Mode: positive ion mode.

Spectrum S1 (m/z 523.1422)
- High (33-100%): 523.1425 [C22H28NaO13+ (precursor)]
- Mid (8-33%): 215.0332 [C10H8NaO4+]; 331.1010 [C12H20NaO9+]
- Low (0-8%): 109.0291 [C6H5O2+]; 129.0195 [C5H5O4+]; 135.1192; 139.0015 [C4H4NaO4+]; 145.0487; 220.0660; 273.0615 [C11H13O8+]; 282.0591; 288.1205 [C13H20O7+•]; 332.1038; 372.1938; 377.0839 [C16H18NaO9+]; 521.1639
-> C22H28NaO13+; most likely C22H28O13 as [M+Na]+. No structure assigned. It comes off at 3.1 min.
Possible structures for C22H28O13 [M+Na]+ (probability): COc1cc2ccc(=O)oc2cc1OC1OC(COC2OC(C)C(O)C(O)C2O)C(O)C(O)C1O 0.31; COc1cc(OC2OC(COC3OC(C)C(O)C(O)C3O)C(O)C(O)C2O)c2oc(=O)ccc2c1 0.14; other 0.55

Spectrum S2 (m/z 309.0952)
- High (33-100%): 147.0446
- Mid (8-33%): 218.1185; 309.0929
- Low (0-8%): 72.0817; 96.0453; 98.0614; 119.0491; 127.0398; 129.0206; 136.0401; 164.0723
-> Low-mass fragments fit 96.0453 C5H6NO+. Formula: undetermined. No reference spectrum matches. It comes off at 3.1 min.

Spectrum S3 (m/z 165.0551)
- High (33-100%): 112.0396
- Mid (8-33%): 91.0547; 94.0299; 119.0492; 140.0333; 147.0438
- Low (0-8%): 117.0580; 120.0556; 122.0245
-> Ion formula C9H9O3+; adduct and structure open. Much of the strong signal is not assigned to this ion. It comes off at 3.2 min.

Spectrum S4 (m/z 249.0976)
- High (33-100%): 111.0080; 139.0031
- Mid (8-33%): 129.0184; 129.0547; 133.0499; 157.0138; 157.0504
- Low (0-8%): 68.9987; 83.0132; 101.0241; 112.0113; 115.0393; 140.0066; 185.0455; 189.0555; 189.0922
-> C10H17O7+; most likely C10H16O7 as [M+H]+. No structure assigned. Much of the strong signal is not assigned to this ion. It comes off at 3.5 min.

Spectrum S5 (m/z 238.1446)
- High (33-100%): 96.0449 [C5H6NO+]; 210.1128 [C11H16NO3+]; 238.1441 [C13H20NO3+ (precursor)]
- Low (0-8%): 73.0297; 78.0339; 97.0497; 121.0300; 193.0493; 211.1161
-> Tentative composition C13H20NO3+. It comes off at 3.5 min.

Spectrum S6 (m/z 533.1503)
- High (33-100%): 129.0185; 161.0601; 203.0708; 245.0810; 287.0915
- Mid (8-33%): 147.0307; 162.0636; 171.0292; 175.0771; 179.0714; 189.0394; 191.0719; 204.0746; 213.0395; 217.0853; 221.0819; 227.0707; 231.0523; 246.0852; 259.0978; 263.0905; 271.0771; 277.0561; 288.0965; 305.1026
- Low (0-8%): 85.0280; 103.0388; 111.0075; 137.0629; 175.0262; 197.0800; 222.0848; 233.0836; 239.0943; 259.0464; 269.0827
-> Low-mass fragments fit 111.0075 C5H3O3+, 103.0388 C4H7O3+, 85.0280 C4H5O2+. Formula: undetermined. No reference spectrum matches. It comes off at 3.6 min.

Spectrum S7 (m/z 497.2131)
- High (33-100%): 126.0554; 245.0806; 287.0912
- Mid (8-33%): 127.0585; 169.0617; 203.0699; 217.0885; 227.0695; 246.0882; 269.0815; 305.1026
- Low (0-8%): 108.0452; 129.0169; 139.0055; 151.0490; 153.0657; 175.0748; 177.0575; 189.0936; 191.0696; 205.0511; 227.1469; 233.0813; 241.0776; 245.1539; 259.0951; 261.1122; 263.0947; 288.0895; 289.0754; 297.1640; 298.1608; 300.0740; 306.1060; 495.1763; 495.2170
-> Low-mass fragments fit 126.0554 C6H8NO2+, 108.0452 C6H6NO+. Formula: undetermined. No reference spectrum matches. It comes off at 3.7 min.

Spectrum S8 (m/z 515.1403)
- High (33-100%): 191.0712 [C11H11O3+]; 203.0713 [C12H11O3+]; 245.0825 [C14H13O4+]; 287.0910 [C16H15O5+]; 305.1019 [C16H17O6+]
- Mid (8-33%): 129.0190 [C5H5O4+]; 139.0020; 157.0114; 161.0609 [C10H9O2+]; 163.0751 [C10H11O2+]; 175.0764 [C11H11O2+]; 179.0687; 192.0738; 209.0813 [C11H13O4+]; 217.0860 [C13H13O3+]; 221.0783; 227.0694; 233.0801; 246.0846; 259.0967 [C15H15O4+]; 263.0905; 288.0952; 306.1061; 323.1101
- Low (0-8%): 109.0297 [C6H5O2+]; 127.0385 [C6H7O3+]; 187.0750 [C12H11O2+]; 189.0930; 197.0797; 205.0529; 205.0821; 210.0847; 215.0709 [C13H11O3+]; 241.0892; 269.0811 [C16H13O4+]; 275.0939
-> Tentative composition C22H27O14+. It comes off at 3.7 min.

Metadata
Source given for the study: food metagenome
MS platform: maXis
Sample: material: dried lemon; method: dilution 1x
Title: GFOP - subsets - Qemistree
